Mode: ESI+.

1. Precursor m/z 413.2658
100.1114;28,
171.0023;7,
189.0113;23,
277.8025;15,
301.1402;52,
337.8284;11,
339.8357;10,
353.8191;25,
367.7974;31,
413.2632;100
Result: Tentatively Diisooctyl phthalate, CC(C)CCCCCOC(=O)c1ccccc1C(=O)OCCCCCC(C)C or a related isomer (C24H38O4, [M+Na]+).

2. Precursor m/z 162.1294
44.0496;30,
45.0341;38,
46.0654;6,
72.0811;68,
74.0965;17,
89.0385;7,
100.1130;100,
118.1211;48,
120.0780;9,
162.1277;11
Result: By mass alone: 89.0385 C7H5+, 74.0965 C4H12N+, 72.0811 C4H10N+, 46.0654 C2H8N+, 44.0496 C2H6N+.

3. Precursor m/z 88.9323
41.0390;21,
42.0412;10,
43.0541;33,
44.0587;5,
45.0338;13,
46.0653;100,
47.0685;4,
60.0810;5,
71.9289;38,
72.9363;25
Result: Reads as iron adduct ion (FeHO2+). (p = 0.97).

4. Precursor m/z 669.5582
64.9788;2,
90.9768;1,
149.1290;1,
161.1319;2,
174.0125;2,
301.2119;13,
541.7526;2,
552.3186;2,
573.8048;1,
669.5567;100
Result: A weak lead: CE 18:3, C45H74O2, [M+Na]+. (p = 0.51).
Fragment ions: m/z 161.1319 C12H17+; m/z 301.2119 C18H30NaO2+; m/z 669.5567 C45H74NaO2+ (precursor)

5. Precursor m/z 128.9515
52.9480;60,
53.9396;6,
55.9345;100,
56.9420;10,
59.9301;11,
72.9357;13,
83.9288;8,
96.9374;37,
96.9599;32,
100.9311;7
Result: Reads as inorganic or metal-containing ion. (p = 0.80).

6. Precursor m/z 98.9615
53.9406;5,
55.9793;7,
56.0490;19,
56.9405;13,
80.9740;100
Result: Reads as inorganic or metal-containing ion. (p = 0.80).

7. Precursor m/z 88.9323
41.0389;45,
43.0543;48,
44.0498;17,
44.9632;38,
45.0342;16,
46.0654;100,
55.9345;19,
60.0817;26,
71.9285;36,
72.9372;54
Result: Reads as iron adduct ion (FeHO2+). (p = 0.97).

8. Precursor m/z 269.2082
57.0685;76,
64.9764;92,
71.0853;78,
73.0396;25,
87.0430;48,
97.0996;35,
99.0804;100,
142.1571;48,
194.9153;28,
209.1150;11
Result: By mass alone: 87.0430 C4H7O2+, 71.0853 C5H11+.

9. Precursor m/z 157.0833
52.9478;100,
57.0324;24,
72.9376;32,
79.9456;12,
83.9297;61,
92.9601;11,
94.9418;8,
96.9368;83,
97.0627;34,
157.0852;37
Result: Reads as inorganic or metal-containing ion. (p = 0.80).

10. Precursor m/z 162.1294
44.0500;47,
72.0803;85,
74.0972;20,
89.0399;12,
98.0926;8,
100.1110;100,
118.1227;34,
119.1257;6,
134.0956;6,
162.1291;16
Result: By mass alone: 100.1110 C6H14N+, 72.0803 C4H10N+, 44.0500 C2H6N+.

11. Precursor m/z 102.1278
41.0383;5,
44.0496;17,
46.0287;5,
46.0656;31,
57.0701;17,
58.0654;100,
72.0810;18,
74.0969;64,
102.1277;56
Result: Likely Triethylamine, CCN(CC)CC (C6H15N, [M+H]+). Class: Organonitrogen compounds. (p = 0.80).
Chance of each structure for C6H15N [M+H]+: Triethylamine, CCN(CC)CC, p=80%; none of these, p=20%
Fragment ions: m/z 41.0383 C3H5+; m/z 44.0496 C2H6N+; m/z 46.0656 C2H8N+; m/z 57.0701 C4H9+; m/z 58.0654 C3H8N+; m/z 72.0810 C4H10N+; m/z 74.0969 C4H12N+; m/z 102.1277 C6H16N+ (precursor)

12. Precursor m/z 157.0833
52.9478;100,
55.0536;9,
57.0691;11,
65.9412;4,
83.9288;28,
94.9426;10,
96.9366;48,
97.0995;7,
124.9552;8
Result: Reads as inorganic or metal-containing ion. (p = 0.80).

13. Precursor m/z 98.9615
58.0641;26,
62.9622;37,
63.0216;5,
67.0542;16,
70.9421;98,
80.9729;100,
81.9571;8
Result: Reads as inorganic or metal-containing ion. (p = 0.80).

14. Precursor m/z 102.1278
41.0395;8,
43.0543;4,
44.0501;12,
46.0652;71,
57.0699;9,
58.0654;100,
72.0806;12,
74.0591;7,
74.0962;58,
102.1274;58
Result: Likely Triethylamine, CCN(CC)CC (C6H15N, [M+H]+). Class: Organonitrogen compounds. (p = 0.80).
Chance of each structure for C6H15N [M+H]+: Triethylamine, CCN(CC)CC, p=80%; none of these, p=20%
Fragment ions: m/z 41.0395 C3H5+; m/z 43.0543 C3H7+; m/z 44.0501 C2H6N+; m/z 46.0652 C2H8N+; m/z 57.0699 C4H9+; m/z 58.0654 C3H8N+; m/z 72.0806 C4H10N+; m/z 74.0962 C4H12N+; m/z 102.1274 C6H16N+ (precursor)

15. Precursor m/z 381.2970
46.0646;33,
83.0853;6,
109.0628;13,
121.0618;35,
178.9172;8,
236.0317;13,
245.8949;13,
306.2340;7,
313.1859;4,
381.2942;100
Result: By mass alone: 83.0853 C6H11+, 46.0646 C2H8N+.

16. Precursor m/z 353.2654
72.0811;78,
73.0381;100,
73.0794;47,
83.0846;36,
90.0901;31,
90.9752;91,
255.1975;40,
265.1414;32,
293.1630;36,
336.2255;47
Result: By mass alone: 83.0846 C6H11+, 72.0811 C4H10N+.

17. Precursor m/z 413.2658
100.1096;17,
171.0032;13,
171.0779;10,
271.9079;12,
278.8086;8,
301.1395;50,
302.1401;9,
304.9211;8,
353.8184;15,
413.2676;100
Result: Tentatively Diisooctyl phthalate, CC(C)CCCCCOC(=O)c1ccccc1C(=O)OCCCCCC(C)C or a related isomer (C24H38O4, [M+Na]+).

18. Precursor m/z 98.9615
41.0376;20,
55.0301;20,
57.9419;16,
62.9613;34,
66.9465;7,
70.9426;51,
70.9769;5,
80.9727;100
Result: Reads as inorganic or metal-containing ion. (p = 0.80).

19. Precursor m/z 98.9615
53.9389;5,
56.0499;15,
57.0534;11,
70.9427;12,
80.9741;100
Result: Reads as inorganic or metal-containing ion. (p = 0.80).

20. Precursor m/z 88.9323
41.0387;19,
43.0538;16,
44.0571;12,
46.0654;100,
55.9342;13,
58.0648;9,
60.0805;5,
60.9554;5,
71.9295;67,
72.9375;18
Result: Reads as iron adduct ion (FeHO2+). (p = 0.97).

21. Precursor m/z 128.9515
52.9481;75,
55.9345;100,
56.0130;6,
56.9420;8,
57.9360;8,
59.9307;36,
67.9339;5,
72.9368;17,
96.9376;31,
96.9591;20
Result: Reads as inorganic or metal-containing ion. (p = 0.80).

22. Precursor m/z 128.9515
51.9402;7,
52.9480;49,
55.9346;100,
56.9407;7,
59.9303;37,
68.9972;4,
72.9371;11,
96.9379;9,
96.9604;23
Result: Reads as inorganic or metal-containing ion. (p = 0.80).

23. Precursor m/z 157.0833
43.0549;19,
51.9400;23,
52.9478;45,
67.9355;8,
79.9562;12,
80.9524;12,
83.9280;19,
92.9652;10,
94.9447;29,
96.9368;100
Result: Reads as inorganic or metal-containing ion. (p = 0.80).

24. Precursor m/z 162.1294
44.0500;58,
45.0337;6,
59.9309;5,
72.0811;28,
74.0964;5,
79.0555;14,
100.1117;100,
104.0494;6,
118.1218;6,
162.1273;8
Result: By mass alone: 104.0494 C7H6N+, 100.1117 C6H14N+, 44.0500 C2H6N+.

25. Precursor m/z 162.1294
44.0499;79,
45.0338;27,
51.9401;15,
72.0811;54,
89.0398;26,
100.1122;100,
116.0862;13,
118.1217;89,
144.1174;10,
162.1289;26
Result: By mass alone: 100.1122 C6H14N+, 72.0811 C4H10N+, 44.0499 C2H6N+.

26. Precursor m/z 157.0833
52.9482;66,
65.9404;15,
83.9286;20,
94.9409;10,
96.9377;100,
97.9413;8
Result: Reads as inorganic or metal-containing ion. (p = 0.80).

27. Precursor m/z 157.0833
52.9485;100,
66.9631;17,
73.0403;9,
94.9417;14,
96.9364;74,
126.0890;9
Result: Reads as inorganic or metal-containing ion. (p = 0.80).

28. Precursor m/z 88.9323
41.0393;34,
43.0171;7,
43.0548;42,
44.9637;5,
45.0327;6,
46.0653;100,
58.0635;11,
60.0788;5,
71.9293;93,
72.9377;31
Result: Reads as iron adduct ion (FeHO2+). (p = 0.97).

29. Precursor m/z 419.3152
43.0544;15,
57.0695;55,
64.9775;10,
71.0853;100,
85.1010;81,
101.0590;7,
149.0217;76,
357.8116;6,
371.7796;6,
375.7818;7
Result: Tentative composition C26H43O4+. The call may need more than this one scan. (p = 0.73).
Fragment ions: m/z 43.0544 C3H7+; m/z 57.0695 C4H9+; m/z 71.0853 C5H11+; m/z 85.1010 C6H13+; m/z 101.0590 C5H9O2+

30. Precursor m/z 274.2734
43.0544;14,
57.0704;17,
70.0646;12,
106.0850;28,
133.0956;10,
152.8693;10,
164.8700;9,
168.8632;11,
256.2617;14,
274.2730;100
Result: Tentatively Lauryldiethanolamine, CCCCCCCCCCCCN(CCO)CCO or a related isomer (C16H35NO2, [M+H]+). (p = 0.60).
Chance of each structure: Lauryldiethanolamine, CCCCCCCCCCCCN(CCO)CCO as [M+H]+, p=39%; Palmitic acid, CCCCCCCCCCCCCCCC(=O)O as [M+NH4]+, p=5%; none of these, p=56%
Fragment ions: m/z 43.0544 C3H7+; m/z 57.0704 C4H9+; m/z 70.0646 C4H8N+; m/z 106.0850 C4H12NO2+; m/z 256.2617 C16H34NO+; m/z 274.2730 C16H36NO2+ (precursor)

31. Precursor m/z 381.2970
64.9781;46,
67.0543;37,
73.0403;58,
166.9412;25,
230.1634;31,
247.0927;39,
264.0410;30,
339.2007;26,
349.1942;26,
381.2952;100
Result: By mass alone: 73.0403 C2H5N2O+, 67.0543 C5H7+.

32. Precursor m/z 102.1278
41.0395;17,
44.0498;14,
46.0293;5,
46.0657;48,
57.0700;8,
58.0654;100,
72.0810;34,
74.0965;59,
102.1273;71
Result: Likely Triethylamine, CCN(CC)CC (C6H15N, [M+H]+). Class: Organonitrogen compounds. (p = 0.80).
Chance of each structure for C6H15N [M+H]+: Triethylamine, CCN(CC)CC, p=80%; none of these, p=20%
Fragment ions: m/z 44.0498 C2H6N+; m/z 46.0657 C2H8N+; m/z 57.0700 C4H9+; m/z 58.0654 C3H8N+; m/z 72.0810 C4H10N+; m/z 74.0965 C4H12N+; m/z 102.1273 C6H16N+ (precursor)

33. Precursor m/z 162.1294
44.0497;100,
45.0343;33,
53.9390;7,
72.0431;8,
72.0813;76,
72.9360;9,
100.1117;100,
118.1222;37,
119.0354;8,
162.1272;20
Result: By mass alone: 100.1117 C6H14N+, 44.0497 C2H6N+.

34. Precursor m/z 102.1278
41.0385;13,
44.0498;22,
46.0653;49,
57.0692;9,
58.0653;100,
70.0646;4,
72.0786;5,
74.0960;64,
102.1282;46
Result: Likely Triethylamine, CCN(CC)CC (C6H15N, [M+H]+). Class: Organonitrogen compounds. (p = 0.80).
Chance of each structure for C6H15N [M+H]+: Triethylamine, CCN(CC)CC, p=80%; none of these, p=20%
Fragment ions: m/z 41.0385 C3H5+; m/z 44.0498 C2H6N+; m/z 46.0653 C2H8N+; m/z 57.0692 C4H9+; m/z 58.0653 C3H8N+; m/z 74.0960 C4H12N+; m/z 102.1282 C6H16N+ (precursor)

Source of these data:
Organism or sample type: Homo sapiens
Instrument: 6545 Q-TOF LC/MS
Study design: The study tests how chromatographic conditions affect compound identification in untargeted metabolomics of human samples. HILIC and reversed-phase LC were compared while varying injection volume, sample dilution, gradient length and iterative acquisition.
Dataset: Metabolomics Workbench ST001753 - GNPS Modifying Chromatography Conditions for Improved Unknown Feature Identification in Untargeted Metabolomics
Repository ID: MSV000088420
